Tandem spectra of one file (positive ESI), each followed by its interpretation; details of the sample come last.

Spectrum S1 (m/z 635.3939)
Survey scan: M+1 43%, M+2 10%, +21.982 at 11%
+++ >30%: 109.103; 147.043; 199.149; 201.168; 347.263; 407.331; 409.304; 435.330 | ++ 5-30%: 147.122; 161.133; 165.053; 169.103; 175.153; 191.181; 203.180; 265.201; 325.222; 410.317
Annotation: Best ion formula, uncertain: C39H55O7+. Retention time: 90 s. Collision energy 20.
Ranked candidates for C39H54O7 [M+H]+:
- 10% 3-O-trans-p-coumaroyltormentic acid, CC1CCC2(C(=O)O)CCC3(C)C(=CCC4C5(C)CC(O)C(OC(=O)C=Cc6ccc(O)cc6)C(C)(C)C5CCC43C)C2C1(C)O
- 9% 3-O-Coumaroylasiatic acid, CC1CCC2(C(=O)O)CCC3(C)C(=CCC4C5(C)CC(O)C(OC(=O)C=Cc6ccc(O)cc6)C(C)(CO)C5CCC43C)C2C1C
- 4% 3-O-Coumaroylarjunolic acid, CC1(C)CCC2(C(=O)O)CCC3(C)C(=CCC4C5(C)CC(O)C(OC(=O)C=Cc6ccc(O)cc6)C(C)(CO)C5CCC43C)C2C1
- 77% not listed
Peak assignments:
- 407.331 C29H43O+
- 325.222 C15H33O7+
- 265.201 C13H29O5+
- 203.180 C15H23+
- 199.149 C15H19+
- 191.181 C14H23+
- 169.103 C13H13+
- 161.133 C12H17+
- 147.043 C9H7O2+
- 109.103 C8H13+

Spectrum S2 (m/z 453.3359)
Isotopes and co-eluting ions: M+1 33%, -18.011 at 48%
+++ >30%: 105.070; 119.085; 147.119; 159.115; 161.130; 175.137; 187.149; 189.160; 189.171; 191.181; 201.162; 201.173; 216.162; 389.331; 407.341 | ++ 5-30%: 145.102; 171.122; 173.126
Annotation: Ion formula C30H45O3+; adduct and structure open. Some main peaks are unassigned, so the spectrum may be mixed. Retention time: 90 s. Collision energy 20.

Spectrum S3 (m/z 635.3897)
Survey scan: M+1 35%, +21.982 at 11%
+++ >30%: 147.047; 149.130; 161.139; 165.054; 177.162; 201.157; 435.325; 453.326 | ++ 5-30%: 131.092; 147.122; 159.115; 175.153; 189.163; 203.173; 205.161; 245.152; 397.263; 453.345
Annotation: Best ion formula, uncertain: C39H55O7+. A better scan would help confirm this. Some main peaks are unassigned, so the spectrum may be mixed. Retention time: 91 s. Collision energy 20.

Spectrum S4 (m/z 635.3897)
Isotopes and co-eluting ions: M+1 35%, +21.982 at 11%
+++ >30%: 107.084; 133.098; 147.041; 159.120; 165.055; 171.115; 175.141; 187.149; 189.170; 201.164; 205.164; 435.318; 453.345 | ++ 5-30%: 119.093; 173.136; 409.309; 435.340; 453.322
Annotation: Best ion formula, uncertain: C39H55O7+. A better scan would help confirm this. Some main peaks are unassigned, so the spectrum may be mixed. Retention time: 91 s. Collision energy 20.

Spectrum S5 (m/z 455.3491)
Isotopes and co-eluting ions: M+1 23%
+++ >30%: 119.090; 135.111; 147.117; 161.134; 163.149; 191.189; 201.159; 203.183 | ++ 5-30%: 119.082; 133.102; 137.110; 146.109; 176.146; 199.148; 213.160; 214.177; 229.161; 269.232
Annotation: Best ion formula, uncertain: C30H47O3+. Some main peaks are unassigned, so the spectrum may be mixed. Retention time: 109 s. Collision energy 20.

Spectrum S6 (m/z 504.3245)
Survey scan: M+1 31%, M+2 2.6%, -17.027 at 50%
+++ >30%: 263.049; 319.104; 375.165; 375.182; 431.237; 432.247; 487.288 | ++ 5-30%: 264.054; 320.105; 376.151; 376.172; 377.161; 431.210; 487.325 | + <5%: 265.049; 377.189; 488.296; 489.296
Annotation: Best ion formula, uncertain: C29H47NO4P+. A better scan would help confirm this. Some main peaks are unassigned, so the spectrum may be mixed. Retention time: 109 s. Collision energy 20.

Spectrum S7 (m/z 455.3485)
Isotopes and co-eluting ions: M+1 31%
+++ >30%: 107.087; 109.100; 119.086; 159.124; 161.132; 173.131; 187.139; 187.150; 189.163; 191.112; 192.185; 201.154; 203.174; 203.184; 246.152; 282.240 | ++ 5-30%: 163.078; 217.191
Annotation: Best ion formula, uncertain: C30H47O3+. Some main peaks are unassigned, so the spectrum may be mixed. Retention time: 110 s. Collision energy 20.

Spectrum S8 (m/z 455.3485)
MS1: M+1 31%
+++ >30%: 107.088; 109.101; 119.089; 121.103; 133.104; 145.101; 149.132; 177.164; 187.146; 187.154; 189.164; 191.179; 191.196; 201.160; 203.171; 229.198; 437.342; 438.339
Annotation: Best ion formula, uncertain: C30H47O3+. Some main peaks are unassigned, so the spectrum may be mixed. Retention time: 110 s. Collision energy 20.

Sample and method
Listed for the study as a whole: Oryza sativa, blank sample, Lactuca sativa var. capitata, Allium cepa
Mass spectrometer: Waters Xevo G2 Q-Tof
This injection: tissue: pericarp; organism: Diospyros kaki
Dataset: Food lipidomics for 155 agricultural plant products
